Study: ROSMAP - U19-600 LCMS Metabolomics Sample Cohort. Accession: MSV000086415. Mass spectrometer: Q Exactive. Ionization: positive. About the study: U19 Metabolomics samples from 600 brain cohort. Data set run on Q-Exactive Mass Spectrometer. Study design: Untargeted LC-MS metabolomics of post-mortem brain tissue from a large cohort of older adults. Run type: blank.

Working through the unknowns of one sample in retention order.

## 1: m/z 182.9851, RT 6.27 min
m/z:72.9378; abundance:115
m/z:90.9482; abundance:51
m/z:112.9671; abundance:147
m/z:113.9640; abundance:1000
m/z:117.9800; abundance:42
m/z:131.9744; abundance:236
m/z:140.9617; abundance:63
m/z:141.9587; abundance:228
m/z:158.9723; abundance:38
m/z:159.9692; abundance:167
Likely inorganic or metal-containing ion.

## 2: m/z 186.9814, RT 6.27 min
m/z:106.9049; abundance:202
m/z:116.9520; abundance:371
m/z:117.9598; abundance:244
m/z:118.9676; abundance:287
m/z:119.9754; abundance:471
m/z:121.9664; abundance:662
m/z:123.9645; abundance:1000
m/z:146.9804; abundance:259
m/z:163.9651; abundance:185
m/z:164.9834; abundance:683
Likely inorganic or metal-containing ion.

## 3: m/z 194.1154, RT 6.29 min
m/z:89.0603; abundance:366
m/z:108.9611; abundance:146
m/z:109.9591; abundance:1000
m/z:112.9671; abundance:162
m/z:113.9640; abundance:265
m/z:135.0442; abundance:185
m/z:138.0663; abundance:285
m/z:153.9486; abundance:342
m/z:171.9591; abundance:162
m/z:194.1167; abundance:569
Best ion formula, uncertain: C9H17NNaO2+. This ion alone may not settle the call. Some main peaks are unassigned, so the spectrum may be mixed.

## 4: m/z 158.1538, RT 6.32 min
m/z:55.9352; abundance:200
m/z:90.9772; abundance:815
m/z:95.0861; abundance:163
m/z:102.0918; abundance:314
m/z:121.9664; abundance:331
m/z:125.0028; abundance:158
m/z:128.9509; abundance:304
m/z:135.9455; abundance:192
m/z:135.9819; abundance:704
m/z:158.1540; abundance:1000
Best ion formula, uncertain: C9H20NO+. Some main peaks are unassigned, so the spectrum may be mixed.

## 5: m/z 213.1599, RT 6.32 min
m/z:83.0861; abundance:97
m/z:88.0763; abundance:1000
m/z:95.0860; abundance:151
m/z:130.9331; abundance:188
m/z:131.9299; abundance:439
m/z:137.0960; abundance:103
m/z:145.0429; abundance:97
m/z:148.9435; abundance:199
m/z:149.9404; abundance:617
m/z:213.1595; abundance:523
Ion C11H21N2O2+, likely [M+H]+ of C11H20N2O2; structure open.

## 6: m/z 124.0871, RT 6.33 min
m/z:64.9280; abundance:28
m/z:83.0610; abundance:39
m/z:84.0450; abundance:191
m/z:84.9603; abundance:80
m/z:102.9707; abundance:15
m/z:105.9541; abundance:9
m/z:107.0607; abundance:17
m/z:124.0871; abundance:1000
Best ion formula, uncertain: C6H10N3+.

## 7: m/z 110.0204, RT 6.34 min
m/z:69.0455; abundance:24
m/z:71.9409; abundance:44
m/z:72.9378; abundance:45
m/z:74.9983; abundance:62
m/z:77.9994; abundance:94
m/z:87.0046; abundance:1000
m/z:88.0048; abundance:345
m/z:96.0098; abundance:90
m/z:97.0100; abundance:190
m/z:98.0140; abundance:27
Probably not a sample metabolite as such: magnesium adduct ion, MgC2H4N3O+. A better scan would help confirm this.

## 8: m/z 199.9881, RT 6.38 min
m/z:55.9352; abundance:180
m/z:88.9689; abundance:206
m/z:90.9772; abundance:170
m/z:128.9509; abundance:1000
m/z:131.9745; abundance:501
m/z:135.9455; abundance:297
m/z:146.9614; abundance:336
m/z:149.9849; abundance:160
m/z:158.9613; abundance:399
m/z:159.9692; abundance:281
Likely inorganic or metal-containing ion.

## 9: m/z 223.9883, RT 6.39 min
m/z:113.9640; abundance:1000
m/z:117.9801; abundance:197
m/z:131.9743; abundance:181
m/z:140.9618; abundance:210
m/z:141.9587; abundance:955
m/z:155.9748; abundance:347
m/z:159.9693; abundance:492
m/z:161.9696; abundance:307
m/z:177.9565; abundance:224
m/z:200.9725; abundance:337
Likely inorganic or metal-containing ion.

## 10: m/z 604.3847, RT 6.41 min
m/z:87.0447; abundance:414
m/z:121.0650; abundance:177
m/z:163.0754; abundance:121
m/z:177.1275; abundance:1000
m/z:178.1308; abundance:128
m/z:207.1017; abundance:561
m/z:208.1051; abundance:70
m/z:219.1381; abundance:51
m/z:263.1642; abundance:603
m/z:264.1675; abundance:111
Likely Cc1cc(CCC(=O)OCCOCCOCCOC(=O)CCc2cc(C)c(O)c(C(C)(C)C)c2)cc(C(C)(C)C)c1O (C34H50O8, [M+NH4]+). Likely class: Benzene and substituted derivatives.
Annotated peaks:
87.0447 C4H7O2+
121.0650 C8H9O+
163.0754 C10H11O2+
177.1275 C12H17O+ (*Cc1cc(C)c(O)c(C(C)(C)C)c1)
207.1017 C12H15O3+
219.1381 C14H19O2+ (*C(=O)CCc1cc(C)c(O)c(C(C)(C)C)c1)
263.1642 C16H23O3+ (*CCOC(=O)CCc1cc(C)c(O)c(C(C)(C)C)c1)
Ranked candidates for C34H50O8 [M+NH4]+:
Cc1cc(CCC(=O)OCCOCCOCCOC(=O)CCc2cc(C)c(O)c(C(C)(C)C)c2)cc(C(C)(C)C)c1O: 85%
something else: 15%

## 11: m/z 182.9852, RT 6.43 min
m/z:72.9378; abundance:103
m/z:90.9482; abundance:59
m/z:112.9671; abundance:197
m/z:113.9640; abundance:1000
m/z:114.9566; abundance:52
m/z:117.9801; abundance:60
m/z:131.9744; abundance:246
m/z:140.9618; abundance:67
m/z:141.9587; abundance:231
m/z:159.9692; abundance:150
Likely inorganic or metal-containing ion.

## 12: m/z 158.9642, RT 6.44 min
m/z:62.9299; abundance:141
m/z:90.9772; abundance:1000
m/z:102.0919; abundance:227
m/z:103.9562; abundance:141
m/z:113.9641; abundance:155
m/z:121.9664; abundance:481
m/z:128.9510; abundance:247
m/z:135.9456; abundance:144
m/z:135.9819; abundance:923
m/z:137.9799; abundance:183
Likely inorganic or metal-containing ion.

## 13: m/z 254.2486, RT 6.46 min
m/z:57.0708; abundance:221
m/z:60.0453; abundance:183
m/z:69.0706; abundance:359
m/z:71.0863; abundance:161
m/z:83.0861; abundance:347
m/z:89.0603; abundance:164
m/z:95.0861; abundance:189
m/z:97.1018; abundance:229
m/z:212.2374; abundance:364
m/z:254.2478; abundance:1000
Ion C16H32NO+, likely [M+H]+ of C16H31NO; structure open. A better scan would help confirm this.
Annotated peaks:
57.0708 C4H9+
60.0453 C2H6NO+
69.0706 C5H9+
71.0863 C5H11+
83.0861 C6H11+
95.0861 C7H11+
97.1018 C7H13+
212.2374 C14H30N+ (C2H2O lost)
254.2478 precursor
Ranked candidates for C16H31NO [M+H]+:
N-[(E)-tetradec-2-enyl]acetamide, CCCCCCCCCCCC=CCNC(C)=O: 13%
azacycloheptadecan-2-one, O=C1CCCCCCCCCCCCCCCN1: 4%
N-ethenyltetradecanamide, C=CNC(=O)CCCCCCCCCCCCC: 3%
something else: 80%

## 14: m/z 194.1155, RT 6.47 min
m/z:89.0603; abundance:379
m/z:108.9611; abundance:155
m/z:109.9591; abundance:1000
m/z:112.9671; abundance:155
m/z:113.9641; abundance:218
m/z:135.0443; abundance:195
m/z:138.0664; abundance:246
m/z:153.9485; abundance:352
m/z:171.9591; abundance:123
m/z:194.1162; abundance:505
Best ion formula, uncertain: C9H17NNaO2+. This ion alone may not settle the call. Some main peaks are unassigned, so the spectrum may be mixed.

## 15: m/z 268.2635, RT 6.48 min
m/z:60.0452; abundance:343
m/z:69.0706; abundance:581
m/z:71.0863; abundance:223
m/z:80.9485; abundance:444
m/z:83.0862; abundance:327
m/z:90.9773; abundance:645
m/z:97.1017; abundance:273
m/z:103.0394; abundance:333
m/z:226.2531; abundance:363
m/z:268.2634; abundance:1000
Ion formula C17H34NO+; adduct and structure open.
Annotated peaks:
60.0452 C2H6NO+
69.0706 C5H9+
71.0863 C5H11+
83.0862 C6H11+
97.1017 C7H13+
226.2531 C15H32N+ (C2H2O lost)
268.2634 precursor
